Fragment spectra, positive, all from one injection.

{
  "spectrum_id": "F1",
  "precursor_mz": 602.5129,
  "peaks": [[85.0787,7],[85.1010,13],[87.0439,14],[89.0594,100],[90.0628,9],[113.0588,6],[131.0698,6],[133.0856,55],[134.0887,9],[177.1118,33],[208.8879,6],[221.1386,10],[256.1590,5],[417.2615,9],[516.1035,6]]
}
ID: Low-mass fragments fit 131.0698 C6H11O3+, 89.0594 C4H9O2+, 87.0439 C4H7O2+, 85.1010 C6H13+. The spectrum may be mixed. RT = 501 s Collision energy 35.

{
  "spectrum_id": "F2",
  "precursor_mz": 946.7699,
  "peaks": [[95.0852,66,"C7H11+"],[105.0696,34,"C8H9+"],[109.1008,43,"C8H13+"],[121.1009,35,"C9H13+"],[133.0856,39],[135.1163,34,"C10H15+"],[277.2155,100,"C18H29O2+"],[339.2895,39,"C21H39O3+"],[425.0175,32],[489.3554,31,"C30H49O5+"],[491.3727,61,"C30H51O5+"],[493.3889,45,"C30H53O5+"],[573.4852,34,"C37H65O4+"],[589.4819,54,"C37H65O5+"],[599.5023,91,"C39H67O4+"],[613.4801,49,"C39H65O5+"],[615.4951,39,"C39H67O5+"],[617.5098,66,"C39H69O5+"],[627.4544,31],[629.4760,49,"C39H65O6+"],[631.4893,39,"C39H67O6+"],[877.7227,53]]
}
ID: Tentative composition C57H104NO9+. RT = 501 s Collision energy 35.

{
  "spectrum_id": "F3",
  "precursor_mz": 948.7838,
  "peaks": [[95.0852,68,"C7H11+"],[109.1010,24,"C8H13+"],[121.1004,20,"C9H13+"],[133.0855,100],[135.1167,24,"C10H15+"],[177.1121,37],[180.9517,21],[277.2164,26,"C18H29O2+"],[286.3266,19],[306.6946,22],[341.3410,29,"C22H45O2+"],[489.3586,25,"C33H47NO2+•"],[503.3708,23,"C31H51O5+"],[613.4813,35],[615.4961,36,"C39H67O5+"],[616.2260,20],[617.5121,28,"C39H69O5+"],[631.4907,26,"C39H67O6+"],[832.2404,22],[879.7374,49],[895.7301,27],[931.6871,38]]
}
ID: Tentative composition C57H106NO9+. The spectrum may be mixed. RT = 501 s Collision energy 35.
Chance of each structure: CCCCCCCCCCC1CC1CCCCC=CCCC(O)C(=O)NC(COC1OC(CO)C(O)C(O)C1OCC=C(C)C)C(O)CCCCCCCC1CC1CCCCCCCCCC as [M+H]+ 40%; O=C(CCCCCCCC=CCCCCCCCCO)OCCCCCCCCC=CCCCCCCCC(=O)OCC(CO)OC(=O)CCCCCCCC=CCC=CCCCCCO as [M+NH4]+ 3%; other 57%

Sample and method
Source: Homo sapiens
Acquired on: Obitrap ID-X Tribrid
Study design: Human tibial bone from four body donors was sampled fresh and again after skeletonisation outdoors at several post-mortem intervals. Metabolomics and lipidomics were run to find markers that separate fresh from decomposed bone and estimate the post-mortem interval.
Sample metadata: material: tibial bone; clinical group: deceased body donor; time: 2-10 days (fresh, pre-placement); decomposition stage: Fresh; method: reversed-phase C18, positive ESI, lipidomics
Dataset: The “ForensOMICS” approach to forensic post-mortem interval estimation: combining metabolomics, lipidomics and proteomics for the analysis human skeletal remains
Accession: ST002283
